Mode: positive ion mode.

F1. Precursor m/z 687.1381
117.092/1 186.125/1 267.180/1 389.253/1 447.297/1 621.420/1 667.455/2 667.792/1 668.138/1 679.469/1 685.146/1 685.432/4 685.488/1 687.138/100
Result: Small ions: 117.092 C6H13O2+. No confident formula. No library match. Observed at 10.2 min.

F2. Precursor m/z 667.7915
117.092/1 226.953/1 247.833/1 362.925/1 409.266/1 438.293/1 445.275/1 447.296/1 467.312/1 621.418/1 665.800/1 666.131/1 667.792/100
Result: Reads as inorganic or metal-containing ion. A better scan would help confirm this. Observed at 9.9 min.

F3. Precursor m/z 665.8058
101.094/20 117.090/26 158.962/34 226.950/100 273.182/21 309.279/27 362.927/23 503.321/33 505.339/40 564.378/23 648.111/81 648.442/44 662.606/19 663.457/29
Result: Reads as inorganic or metal-containing ion. A better scan would help confirm this. Observed at 9.9 min.

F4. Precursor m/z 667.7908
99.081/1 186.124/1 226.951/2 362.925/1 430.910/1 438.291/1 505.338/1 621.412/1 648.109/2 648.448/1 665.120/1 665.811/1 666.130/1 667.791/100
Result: Reads as inorganic or metal-containing ion. A better scan would help confirm this. Observed at 9.9 min.

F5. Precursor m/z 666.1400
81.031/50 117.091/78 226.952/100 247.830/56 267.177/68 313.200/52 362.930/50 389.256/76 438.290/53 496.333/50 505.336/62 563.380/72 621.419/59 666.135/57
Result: Reads as inorganic or metal-containing ion. A better scan would help confirm this. Observed at 9.9 min.

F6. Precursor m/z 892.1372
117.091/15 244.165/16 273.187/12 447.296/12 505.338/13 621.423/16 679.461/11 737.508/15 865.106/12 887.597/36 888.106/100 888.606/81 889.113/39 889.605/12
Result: Small ions: 117.091 C6H13O2+. No confident formula. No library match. Observed at 9.4 min.

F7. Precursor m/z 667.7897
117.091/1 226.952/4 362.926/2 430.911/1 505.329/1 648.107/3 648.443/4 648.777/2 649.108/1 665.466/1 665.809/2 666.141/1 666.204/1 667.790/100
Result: Reads as inorganic or metal-containing ion. A better scan would help confirm this. Observed at 9.9 min.

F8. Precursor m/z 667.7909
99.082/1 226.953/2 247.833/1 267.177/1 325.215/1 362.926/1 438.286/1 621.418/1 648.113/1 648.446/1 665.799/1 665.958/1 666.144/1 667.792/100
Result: Reads as inorganic or metal-containing ion. A better scan would help confirm this. Observed at 9.9 min.

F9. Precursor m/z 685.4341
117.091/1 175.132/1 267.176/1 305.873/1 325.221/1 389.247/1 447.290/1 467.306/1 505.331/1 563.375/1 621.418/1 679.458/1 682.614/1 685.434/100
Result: Best ion formula, uncertain: C42H63NaO4P+. This ion alone may not settle the call. Observed at 10.3 min.

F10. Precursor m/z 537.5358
254.246/3 281.296/21(C18H37N2+) 282.279/100(C18H36NO+) 283.281/20 298.971/2 299.304/26(C18H39N2O+) 300.310/5 311.299/2 535.354/5 537.534/58(precursor)
Result: [M+H]+ of C34H68N2O2; a weak lead is N-[2-(hexadecanoylamino)ethyl]hexadecanamide, CCCCCCCCCCCCCCCC(=O)NCCNC(=O)CCCCCCCCCCCCCCC or something close to it. A better scan would help confirm this. Observed at 10.4 min.
Ranked candidates for C34H68N2O2 [M+H]+: 0.70 N-[2-(hexadecanoylamino)ethyl]hexadecanamide, CCCCCCCCCCCCCCCC(=O)NCCNC(=O)CCCCCCCCCCCCCCC; 0.30 not listed

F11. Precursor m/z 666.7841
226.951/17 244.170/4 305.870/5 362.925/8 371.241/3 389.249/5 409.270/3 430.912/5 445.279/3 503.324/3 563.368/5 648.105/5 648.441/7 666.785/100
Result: Reads as inorganic or metal-containing ion. A better scan would help confirm this. Observed at 9.9 min.

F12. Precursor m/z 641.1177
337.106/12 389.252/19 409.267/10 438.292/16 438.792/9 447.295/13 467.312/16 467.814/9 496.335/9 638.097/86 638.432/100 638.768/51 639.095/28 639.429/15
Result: Best ion formula, uncertain: C30H25O16+. A better scan would help confirm this. Much of the strong signal is not assigned to this ion. Observed at 9.7 min.

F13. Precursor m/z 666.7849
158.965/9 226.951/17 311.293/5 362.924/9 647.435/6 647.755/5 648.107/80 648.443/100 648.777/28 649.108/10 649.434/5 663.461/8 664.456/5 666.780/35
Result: Reads as inorganic or metal-containing ion. A better scan would help confirm this. Observed at 9.8 min.

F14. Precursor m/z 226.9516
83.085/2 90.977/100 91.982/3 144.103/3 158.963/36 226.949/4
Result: Likely salt cluster ion: C3HO4F3Na3+. Observed at 9.9 min.

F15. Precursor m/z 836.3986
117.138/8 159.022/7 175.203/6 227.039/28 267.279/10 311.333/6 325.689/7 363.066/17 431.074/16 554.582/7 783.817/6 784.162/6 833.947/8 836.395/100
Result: Small ions: 117.138 C6H17N2+. No confident formula. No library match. Observed at 9.6 min.

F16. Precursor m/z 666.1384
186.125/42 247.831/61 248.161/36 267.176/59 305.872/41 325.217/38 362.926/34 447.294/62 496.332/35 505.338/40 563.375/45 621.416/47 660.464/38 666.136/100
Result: Reads as inorganic or metal-containing ion. A better scan would help confirm this. Observed at 10.0 min.

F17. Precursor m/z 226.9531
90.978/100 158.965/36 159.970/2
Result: Reads as inorganic or metal-containing ion. Observed at 10.1 min.

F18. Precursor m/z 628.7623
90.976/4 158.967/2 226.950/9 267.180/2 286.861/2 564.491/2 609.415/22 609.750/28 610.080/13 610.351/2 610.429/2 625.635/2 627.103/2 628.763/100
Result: Reads as inorganic or metal-containing ion. A better scan would help confirm this. Observed at 9.4 min.

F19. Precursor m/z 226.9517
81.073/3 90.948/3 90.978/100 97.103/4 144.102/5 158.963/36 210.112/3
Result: Likely salt cluster ion: C3HO4F3Na3+. Observed at 9.2 min.

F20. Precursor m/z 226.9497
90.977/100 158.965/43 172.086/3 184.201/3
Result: Likely salt cluster ion: C3HO4F3Na3+. A better scan would help confirm this. Observed at 9.2 min.

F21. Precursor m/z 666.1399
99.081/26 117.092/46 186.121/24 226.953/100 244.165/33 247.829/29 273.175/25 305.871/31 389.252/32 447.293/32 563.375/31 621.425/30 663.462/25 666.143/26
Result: Reads as inorganic or metal-containing ion. A better scan would help confirm this. Observed at 9.9 min.

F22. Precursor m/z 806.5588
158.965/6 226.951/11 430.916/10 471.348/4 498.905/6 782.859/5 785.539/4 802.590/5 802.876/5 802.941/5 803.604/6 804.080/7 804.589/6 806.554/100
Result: No confident formula. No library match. Observed at 9.4 min.

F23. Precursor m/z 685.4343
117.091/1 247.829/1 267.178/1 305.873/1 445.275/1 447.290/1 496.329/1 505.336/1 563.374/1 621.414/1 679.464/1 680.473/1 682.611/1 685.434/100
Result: Best ion formula, uncertain: C42H63NaO4P+. This ion alone may not settle the call. Observed at 10.3 min.

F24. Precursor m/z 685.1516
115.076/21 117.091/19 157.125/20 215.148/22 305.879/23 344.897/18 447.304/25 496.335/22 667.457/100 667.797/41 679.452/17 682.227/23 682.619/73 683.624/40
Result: Small ions: 117.091 C6H13O2+, 115.076 C6H11O2+. No confident formula. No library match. Observed at 10.1 min.

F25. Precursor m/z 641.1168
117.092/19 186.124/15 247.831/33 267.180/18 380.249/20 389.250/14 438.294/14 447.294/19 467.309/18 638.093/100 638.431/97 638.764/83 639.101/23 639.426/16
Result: Best ion formula, uncertain: C30H25O16+. A better scan would help confirm this. Much of the strong signal is not assigned to this ion. Observed at 9.7 min.

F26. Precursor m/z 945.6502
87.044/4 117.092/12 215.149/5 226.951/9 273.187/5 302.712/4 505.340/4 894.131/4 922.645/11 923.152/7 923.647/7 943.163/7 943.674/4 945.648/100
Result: Small ions: 87.044 C4H7O2+. No confident formula. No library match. Observed at 9.7 min.

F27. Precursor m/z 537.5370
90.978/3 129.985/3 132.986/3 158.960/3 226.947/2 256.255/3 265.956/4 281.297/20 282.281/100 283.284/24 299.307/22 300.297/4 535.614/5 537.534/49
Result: Best ion formula, uncertain: C34H69N2O2+. A better scan would help confirm this. Observed at 10.5 min.

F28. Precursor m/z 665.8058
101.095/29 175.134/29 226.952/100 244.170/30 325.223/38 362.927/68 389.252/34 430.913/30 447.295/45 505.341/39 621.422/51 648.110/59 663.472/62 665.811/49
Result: Reads as inorganic or metal-containing ion. A better scan would help confirm this. Observed at 9.9 min.

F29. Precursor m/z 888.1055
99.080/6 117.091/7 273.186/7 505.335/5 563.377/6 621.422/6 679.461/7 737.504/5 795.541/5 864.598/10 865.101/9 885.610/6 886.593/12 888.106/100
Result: Small ions: 117.091 C6H13O2+. No confident formula. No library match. Observed at 9.3 min.

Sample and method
Organism: Homo sapiens
Mass spectrometer: maXis
Study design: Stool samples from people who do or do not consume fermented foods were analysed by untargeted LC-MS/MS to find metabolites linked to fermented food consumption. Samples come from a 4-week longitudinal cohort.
Material: feces
Dataset: Danone fermentation study
